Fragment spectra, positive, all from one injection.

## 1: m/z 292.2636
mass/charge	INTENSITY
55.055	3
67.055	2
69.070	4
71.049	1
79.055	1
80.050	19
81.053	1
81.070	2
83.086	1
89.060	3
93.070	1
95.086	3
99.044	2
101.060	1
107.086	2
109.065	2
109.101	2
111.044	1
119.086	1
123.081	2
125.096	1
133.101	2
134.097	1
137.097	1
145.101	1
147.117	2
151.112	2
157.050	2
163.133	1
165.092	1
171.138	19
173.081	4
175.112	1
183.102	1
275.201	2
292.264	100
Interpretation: Main product ions: 95.086 C7H11+, 80.050 C5H6N+, 69.070 C5H9+, 55.055 C4H7+. Ion formula C19H34NO+; adduct and structure open. Confidence 0.94. RT 4.0 min.

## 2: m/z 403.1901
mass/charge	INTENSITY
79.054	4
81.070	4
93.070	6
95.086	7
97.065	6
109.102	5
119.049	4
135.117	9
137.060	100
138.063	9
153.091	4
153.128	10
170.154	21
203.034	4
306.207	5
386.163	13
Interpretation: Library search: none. Candidate ion formulas, none certain: C18H31N2O6S+ (94% of fragment height). Under C18H31N2O6S+: main product ions: 386.163 C18H28NO6S+, 170.154 C10H20NO+, 153.128 C10H17O+, 137.060 C8H9O2+, 135.117 C10H15+, 95.086 C7H11+. Neutral losses: NH3 to 386.163. RT 4.2 min.

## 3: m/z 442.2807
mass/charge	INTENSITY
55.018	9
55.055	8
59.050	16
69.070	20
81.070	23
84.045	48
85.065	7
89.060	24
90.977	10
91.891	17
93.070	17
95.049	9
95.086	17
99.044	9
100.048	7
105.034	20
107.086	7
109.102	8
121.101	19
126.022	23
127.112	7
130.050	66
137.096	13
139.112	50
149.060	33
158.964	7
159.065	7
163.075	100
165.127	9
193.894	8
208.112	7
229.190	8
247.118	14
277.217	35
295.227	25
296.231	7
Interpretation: Assigned ions: 295.227 C18H31O3+, 277.217 C18H29O2+, 163.075 C10H11O2+, 149.060 C9H9O2+, 139.112 C9H15O+, 89.060 C4H9O2+. Best ion formula, uncertain: C23H40NO7+. Confidence 0.57. RT 4.3 min.

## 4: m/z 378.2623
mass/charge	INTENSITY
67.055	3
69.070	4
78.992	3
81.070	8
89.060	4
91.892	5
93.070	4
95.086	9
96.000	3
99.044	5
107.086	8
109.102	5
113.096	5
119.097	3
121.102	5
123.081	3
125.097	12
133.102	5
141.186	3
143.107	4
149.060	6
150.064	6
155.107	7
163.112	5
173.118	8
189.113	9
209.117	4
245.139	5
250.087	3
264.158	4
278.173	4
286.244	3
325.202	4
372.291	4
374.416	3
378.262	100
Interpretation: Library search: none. No formula scored well. By mass alone: 173.118 C9H17O3+, 125.097 C8H13O+, 107.086 C8H11+, 95.086 C7H11+, 81.070 C6H9+. RT 4.3 min.

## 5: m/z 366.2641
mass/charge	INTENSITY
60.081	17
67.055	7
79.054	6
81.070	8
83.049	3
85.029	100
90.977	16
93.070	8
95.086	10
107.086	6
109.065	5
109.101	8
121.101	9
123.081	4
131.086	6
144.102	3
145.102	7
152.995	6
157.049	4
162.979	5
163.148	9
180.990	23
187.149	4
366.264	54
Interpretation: Fragment formulas: 163.148 C12H19+, 121.101 C9H13+, 95.086 C7H11+, 85.029 C4H5O2+, 81.070 C6H9+, 60.081 C3H10N+. Tentatively the lipid CAR 14:3 (C21H35NO4, [M+H]+). Confidence 0.66. RT 4.4 min.

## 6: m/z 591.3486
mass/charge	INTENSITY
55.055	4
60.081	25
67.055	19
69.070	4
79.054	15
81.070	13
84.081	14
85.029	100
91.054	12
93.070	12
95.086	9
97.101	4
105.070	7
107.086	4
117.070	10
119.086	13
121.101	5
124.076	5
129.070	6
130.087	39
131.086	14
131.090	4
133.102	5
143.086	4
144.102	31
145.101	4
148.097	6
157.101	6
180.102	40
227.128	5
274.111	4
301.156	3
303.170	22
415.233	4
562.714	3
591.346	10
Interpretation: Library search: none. Candidate ion formulas, none certain: C28H51N2O11+ (100% of fragment height). By mass alone: 144.102 C7H14NO2+, 130.087 C6H12NO2+, 85.029 C4H5O2+, 67.055 C5H7+, 60.081 C3H10N+. Possible markers: 85.029 (the acylcarnitine marker). RT 4.5 min.

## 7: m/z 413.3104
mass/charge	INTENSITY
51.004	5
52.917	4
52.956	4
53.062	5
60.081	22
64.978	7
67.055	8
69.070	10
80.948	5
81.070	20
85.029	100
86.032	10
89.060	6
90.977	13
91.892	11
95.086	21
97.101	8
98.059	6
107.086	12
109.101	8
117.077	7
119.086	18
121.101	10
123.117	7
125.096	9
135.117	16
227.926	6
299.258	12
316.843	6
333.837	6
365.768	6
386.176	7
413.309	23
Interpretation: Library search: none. No formula scored well. By mass alone: 119.086 C9H11+, 95.086 C7H11+, 85.029 C4H5O2+, 81.070 C6H9+, 60.081 C3H10N+. Possible markers: 85.029 (the acylcarnitine marker). RT 4.6 min.

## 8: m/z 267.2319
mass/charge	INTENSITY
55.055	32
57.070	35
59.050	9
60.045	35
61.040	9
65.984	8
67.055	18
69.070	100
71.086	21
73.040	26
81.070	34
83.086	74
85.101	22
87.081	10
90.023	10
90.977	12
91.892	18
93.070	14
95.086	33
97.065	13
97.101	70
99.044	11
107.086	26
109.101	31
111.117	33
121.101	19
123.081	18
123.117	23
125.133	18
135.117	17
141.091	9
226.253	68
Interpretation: Best ion formula, uncertain: C17H31O2+. The call may need more than this one scan. Confidence 0.79. RT 4.8 min.

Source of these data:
Sample origin: Homo sapiens
Mass spectrometer: Q Exactive
Study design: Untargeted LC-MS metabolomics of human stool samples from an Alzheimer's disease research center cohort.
Material: stool
Study: U19 Stanford ADRC Samples
Accession: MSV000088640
